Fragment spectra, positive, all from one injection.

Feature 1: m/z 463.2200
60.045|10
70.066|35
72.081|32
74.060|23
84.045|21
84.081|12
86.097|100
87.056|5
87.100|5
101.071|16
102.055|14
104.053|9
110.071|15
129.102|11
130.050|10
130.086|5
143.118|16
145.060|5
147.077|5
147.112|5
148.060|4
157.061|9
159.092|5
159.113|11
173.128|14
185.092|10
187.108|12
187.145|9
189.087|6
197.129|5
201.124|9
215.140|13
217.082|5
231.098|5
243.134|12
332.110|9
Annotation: Ion formula probably C22H31N4O7+. Another ion of the same compound would help confirm this. Confidence 0.54. RT 36 s.
Fragment ions: 60.045 = C2H6NO+; 70.066 = C4H8N+; 72.081 = C4H10N+; 74.060 = C3H8NO+; 84.045 = C4H6NO+; 84.081 = C5H10N+; 86.097 = C5H12N+; 87.056 = C3H7N2O+; 101.071 = C4H9N2O+; 102.055 = C4H8NO2+; 110.071 = C5H8N3+; 130.050 = C5H8NO3+; 130.086 = C6H12NO2+; 143.118 = C7H15N2O+; 145.060 = C5H9N2O3+; 147.077 = C5H11N2O3+; 147.112 = C6H15N2O2+; 148.060 = C5H10NO4+; 157.061 = C6H9N2O3+; 159.092 = C10H11N2+; 159.113 = C7H15N2O2+; 173.128 = C8H17N2O2+; 185.092 = C8H13N2O3+; 187.108 = C8H15N2O3+; 187.145 = C9H19N2O2+; 189.087 = C7H13N2O4+; 197.129 = C10H17N2O2+; 201.124 = C9H17N2O3+; 215.140 = C10H19N2O3+; 217.082 = C8H13N2O5+; 231.098 = C9H15N2O5+; 243.134 = C11H19N2O4+

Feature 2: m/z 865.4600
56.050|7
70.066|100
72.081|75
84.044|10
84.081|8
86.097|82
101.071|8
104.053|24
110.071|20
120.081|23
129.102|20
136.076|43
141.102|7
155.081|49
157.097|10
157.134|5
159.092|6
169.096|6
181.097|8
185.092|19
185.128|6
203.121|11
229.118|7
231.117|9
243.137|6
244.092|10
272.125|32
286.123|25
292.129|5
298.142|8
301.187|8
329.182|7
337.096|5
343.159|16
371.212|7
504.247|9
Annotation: Ion formula probably C47H61N8O8+. Confidence 0.54. RT 198 s.
Fragment ions: 56.050 = C3H6N+; 70.066 = C4H8N+; 72.081 = C4H10N+; 84.044 = C4H6NO+; 84.081 = C5H10N+; 86.097 = C5H12N+; 101.071 = C4H9N2O+; 110.071 = C5H8N3+; 120.081 = C8H10N+; 136.076 = C8H10NO+; 141.102 = C7H13N2O+; 155.081 = C7H11N2O2+; 157.097 = C7H13N2O2+; 157.134 = C8H17N2O+; 159.092 = C10H11N2+; 181.097 = C9H13N2O2+; 185.092 = C8H13N2O3+; 229.118 = C10H17N2O4+; 244.092 = C9H14N3O5+; 286.123 = C20H16NO+; 292.129 = C14H18N3O4+; 298.142 = C14H16N7O+; 301.187 = C13H25N4O4+; 329.182 = C14H25N4O5+; 343.159 = C9H23N6O8+; 371.212 = C25H27N2O+; 504.247 = C24H34N5O7+

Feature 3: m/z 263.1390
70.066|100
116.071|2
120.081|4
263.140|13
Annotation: [M+H]+ of C14H18N2O3; a weak lead is Prolylyphenylalanine, O=C(O)C(Cc1ccccc1)NC(=O)C1CCCN1 or something close to it. Class: Carboxylic acids and derivatives. Confidence 0.58. RT 225 s.
Fragment ions: 70.066 = C4H8N+ loss of C10H11NO3; 120.081 = C8H10N+ loss of C6H9NO3; 263.140 = C14H19N2O3+ precursor
Candidates for C14H18N2O3 [M+H]+, with the chance of each: Prolylyphenylalanine, O=C(O)C(Cc1ccccc1)NC(=O)C1CCCN1, p=58%; other, p=42%

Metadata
Organism or sample type: Mus musculus
Acquired on: Q Exactive
Study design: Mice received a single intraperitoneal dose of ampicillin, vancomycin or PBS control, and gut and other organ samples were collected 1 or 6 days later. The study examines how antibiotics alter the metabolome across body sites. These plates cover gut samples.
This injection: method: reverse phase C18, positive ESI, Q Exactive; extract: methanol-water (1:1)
Study: ABX 3D Mouse Plates 1-16
